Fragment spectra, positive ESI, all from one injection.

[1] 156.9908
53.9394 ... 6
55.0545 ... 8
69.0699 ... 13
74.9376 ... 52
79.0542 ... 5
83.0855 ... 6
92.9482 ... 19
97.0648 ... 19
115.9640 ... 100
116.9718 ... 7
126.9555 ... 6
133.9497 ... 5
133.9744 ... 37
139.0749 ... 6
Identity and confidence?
Likely inorganic or metal-containing ion. Confidence 0.80. tR 358 s.

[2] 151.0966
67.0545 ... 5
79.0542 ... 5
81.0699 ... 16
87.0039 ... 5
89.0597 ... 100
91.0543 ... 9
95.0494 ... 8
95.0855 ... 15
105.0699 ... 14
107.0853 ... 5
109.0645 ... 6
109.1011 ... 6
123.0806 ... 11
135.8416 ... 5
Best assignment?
[M+H]+ of C6H14O4, probably Triethylene glycol, OCCOCCOCCO. Class: Organooxygen compounds. Confidence 0.79. tR 355 s.
Assigned peaks: 67.0545 = C5H7+ (CH8O4 lost); 79.0542 = C6H7+ (H8O4 lost); 89.0597 = C4H9O2+ (C2H6O2 lost)
Chance of each structure for C6H14O4 [M+H]+: Triethylene glycol, OCCOCCOCCO, p=0.79; something else, p=0.21

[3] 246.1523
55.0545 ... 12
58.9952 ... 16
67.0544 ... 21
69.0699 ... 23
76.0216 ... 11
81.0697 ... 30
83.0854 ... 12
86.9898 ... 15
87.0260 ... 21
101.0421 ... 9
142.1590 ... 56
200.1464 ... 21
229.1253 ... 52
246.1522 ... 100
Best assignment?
[M+H]+ of C12H23NO2S, probably 2-octyl-1,3-thiazolidine-4-carboxylic acid, CCCCCCCCC1NC(C(=O)O)CS1. Class: Carboxylic acids and derivatives. Confidence 0.70. tR 348 s.
Assigned peaks: 55.0545 = C4H7+; 58.9952 = C2H3S+; 67.0544 = C5H7+; 69.0699 = C5H9+; 76.0216 = C2H6NS+; 81.0697 = C6H9+; 83.0854 = C6H11+; 86.9898 = C3H3OS+; 87.0260 = C4H7S+; 101.0421 = C5H9S+; 142.1590 = C9H20N+; 200.1464 = C11H22NS+ (CH2O2 lost); 229.1253 = C12H21O2S+ (NH3 lost); 246.1522 = precursor
Chance of each structure for C12H23NO2S [M+H]+: 2-octyl-1,3-thiazolidine-4-carboxylic acid, CCCCCCCCC1NC(C(=O)O)CS1, p=0.70; something else, p=0.30

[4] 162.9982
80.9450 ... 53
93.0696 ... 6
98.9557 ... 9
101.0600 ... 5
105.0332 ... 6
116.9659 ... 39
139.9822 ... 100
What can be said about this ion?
Likely inorganic or metal-containing ion. Confidence 0.80. tR 350 s.

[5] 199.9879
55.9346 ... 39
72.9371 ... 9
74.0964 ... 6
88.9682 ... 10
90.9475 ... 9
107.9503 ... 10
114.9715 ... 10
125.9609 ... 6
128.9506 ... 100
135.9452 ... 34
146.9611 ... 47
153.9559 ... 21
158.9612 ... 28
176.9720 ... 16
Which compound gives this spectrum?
Likely inorganic or metal-containing ion. Confidence 0.80. tR 347 s.

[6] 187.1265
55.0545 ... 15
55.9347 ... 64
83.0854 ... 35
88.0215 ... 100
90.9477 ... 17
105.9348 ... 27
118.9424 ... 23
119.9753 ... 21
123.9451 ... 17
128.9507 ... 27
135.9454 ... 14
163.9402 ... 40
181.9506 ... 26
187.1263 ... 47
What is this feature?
Composition C9H19N2S+; not identified further. A better scan would help confirm this. Some main peaks are unassigned, so the spectrum may be mixed. tR 349 s.

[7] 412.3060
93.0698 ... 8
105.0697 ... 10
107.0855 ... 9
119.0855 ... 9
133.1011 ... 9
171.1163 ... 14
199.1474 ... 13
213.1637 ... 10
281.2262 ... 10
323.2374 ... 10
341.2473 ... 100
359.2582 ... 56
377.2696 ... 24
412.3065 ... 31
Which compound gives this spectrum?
[M+NH4]+ of C23H38O5; best candidate, uncertain: Norcholic acid, CC(CC(=O)O)C1CCC2C3C(O)CC4CC(O)CCC4(C)C3CC(O)C12C. Class: Steroids and steroid derivatives. Confidence 0.53. tR 351 s.
Assigned peaks: 93.0698 = C7H9+; 105.0697 = C8H9+; 107.0855 = C8H11+; 119.0855 = C9H11+; 133.1011 = C10H13+; 171.1163 = C13H15+; 199.1474 = C15H19+; 213.1637 = C16H21+; 281.2262 = C21H29+; 323.2374 = C23H31O+ (H11NO4 lost); 341.2473 = C23H33O2+ (H9NO3 lost); 359.2582 = C23H35O3+ (2 H2O + NH3 lost); 412.3065 = precursor
Chance of each structure for C23H38O5 [M+NH4]+: Norcholic acid, CC(CC(=O)O)C1CCC2C3C(O)CC4CC(O)CCC4(C)C3CC(O)C12C, p=0.53; CC(CCC(=O)O)C1CCC2C1C(O)CC1C2C(O)CC2CC(O)CCC21C, p=0.08; CC(CCC(=O)O)C1CCC2C3C(O)CC4CC(O)CCC4C3CC(O)C12C, p=0.05; Noravicholic acid, CC(CC(=O)O)C1C(O)CC2C3C(O)CC4CC(O)CCC4(C)C3CCC21C, p=0.04; CC(CCC(=O)O)C1C(O)CC2C1CCC1C2C(O)CC2CC(O)CCC21C, p=0.04; something else, p=0.26

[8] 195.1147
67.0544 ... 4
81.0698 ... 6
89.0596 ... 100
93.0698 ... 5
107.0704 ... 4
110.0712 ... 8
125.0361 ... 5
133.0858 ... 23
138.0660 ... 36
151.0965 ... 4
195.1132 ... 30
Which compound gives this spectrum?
Best ion formula, uncertain: C8H20O3P+. tR 349 s.

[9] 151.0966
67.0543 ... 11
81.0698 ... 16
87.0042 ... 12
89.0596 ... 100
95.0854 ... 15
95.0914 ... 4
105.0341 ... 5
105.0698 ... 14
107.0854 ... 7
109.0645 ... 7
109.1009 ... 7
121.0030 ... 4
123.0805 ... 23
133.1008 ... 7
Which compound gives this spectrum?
[M+H]+ of C6H14O4, probably Triethylene glycol, OCCOCCOCCO. Class: Organooxygen compounds. Confidence 0.78. tR 348 s.
Assigned peaks: 67.0543 = C5H7+ (CH8O4 lost); 89.0596 = C4H9O2+ (C2H6O2 lost)
Chance of each structure for C6H14O4 [M+H]+: Triethylene glycol, OCCOCCOCCO, p=0.78; something else, p=0.22

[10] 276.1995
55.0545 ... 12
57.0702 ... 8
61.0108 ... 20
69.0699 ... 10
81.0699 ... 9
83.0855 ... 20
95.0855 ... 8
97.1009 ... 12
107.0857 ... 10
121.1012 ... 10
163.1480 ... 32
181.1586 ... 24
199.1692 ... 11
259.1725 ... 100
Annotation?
Best ion formula, uncertain: C14H30NO2S+. A better scan would help confirm this. Confidence 0.73. tR 358 s.
Assigned peaks: 55.0545 = C4H7+; 57.0702 = C4H9+; 61.0108 = C2H5S+; 69.0699 = C5H9+; 81.0699 = C6H9+; 83.0855 = C6H11+; 95.0855 = C7H11+; 97.1009 = C7H13+; 107.0857 = C8H11+; 121.1012 = C9H13+; 163.1480 = C12H19+; 181.1586 = C12H21O+ (C2H9NOS lost); 199.1692 = C12H23O2+ (C2H7NS lost); 259.1725 = C14H27O2S+ (NH3 lost)
Chance of each structure for C14H26O2S [M+NH4]+: CCCCCCCCCC1CC(=O)OCCS1 (in silico), p=0.10; something else, p=0.90

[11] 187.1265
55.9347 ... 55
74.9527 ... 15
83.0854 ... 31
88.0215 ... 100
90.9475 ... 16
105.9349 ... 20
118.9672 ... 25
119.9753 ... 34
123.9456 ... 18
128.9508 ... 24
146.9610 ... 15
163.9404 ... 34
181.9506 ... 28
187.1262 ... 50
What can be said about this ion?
Composition C9H19N2S+; not identified further. A better scan would help confirm this. Some main peaks are unassigned, so the spectrum may be mixed. tR 356 s.

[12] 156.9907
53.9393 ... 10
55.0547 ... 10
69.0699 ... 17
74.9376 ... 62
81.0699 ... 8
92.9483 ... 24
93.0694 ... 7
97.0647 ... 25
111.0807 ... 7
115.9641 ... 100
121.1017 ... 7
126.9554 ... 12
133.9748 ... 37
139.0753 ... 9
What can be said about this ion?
Likely inorganic or metal-containing ion. Confidence 0.80. tR 351 s.

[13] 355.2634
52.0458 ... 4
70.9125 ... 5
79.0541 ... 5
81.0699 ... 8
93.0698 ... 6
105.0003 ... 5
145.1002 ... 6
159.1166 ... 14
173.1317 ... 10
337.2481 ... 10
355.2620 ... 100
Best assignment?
Best ion formula, uncertain: C24H35O2+. Confidence 0.86. tR 357 s.
Assigned peaks: 79.0541 = C6H7+; 81.0699 = C6H9+; 93.0698 = C7H9+; 145.1002 = C11H13+; 159.1166 = C12H15+; 173.1317 = C13H17+; 355.2620 = precursor
Chance of each structure for C24H34O2 [M+H]+: CCC1CC2=CC(=O)CCC2C2CCC3(CC)C(CCC34C=CCO4)C12, p=0.22; C=C1CC(CC)OC12CCC1C3CCC4=CC(=O)CCC4C3CCC12C, p=0.09; C=C1CCCOC12CCC1C3CCC4=CC(=O)CCC4C3CCC12CC, p=0.05; something else, p=0.64

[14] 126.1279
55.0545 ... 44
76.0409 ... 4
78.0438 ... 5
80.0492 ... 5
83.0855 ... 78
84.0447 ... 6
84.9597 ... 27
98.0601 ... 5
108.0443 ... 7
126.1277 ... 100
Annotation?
Best ion formula, uncertain: C8H16N+. This spectrum alone may not be enough to confirm it. Confidence 0.76. tR 357 s.
Assigned peaks: 55.0545 = C4H7+ (C4H9N lost); 83.0855 = C6H11+ (C2H5N lost); 126.1277 = precursor

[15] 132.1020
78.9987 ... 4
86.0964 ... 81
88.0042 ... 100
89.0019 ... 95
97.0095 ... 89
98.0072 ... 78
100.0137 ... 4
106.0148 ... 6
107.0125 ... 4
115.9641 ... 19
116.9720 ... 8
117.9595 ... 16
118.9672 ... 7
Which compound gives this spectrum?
Composition C6H14NO2+; not identified further. Some main peaks are unassigned, so the spectrum may be mixed. tR 356 s.

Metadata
Source: Mus musculus
Mass spectrometer: Q Exactive
Dataset: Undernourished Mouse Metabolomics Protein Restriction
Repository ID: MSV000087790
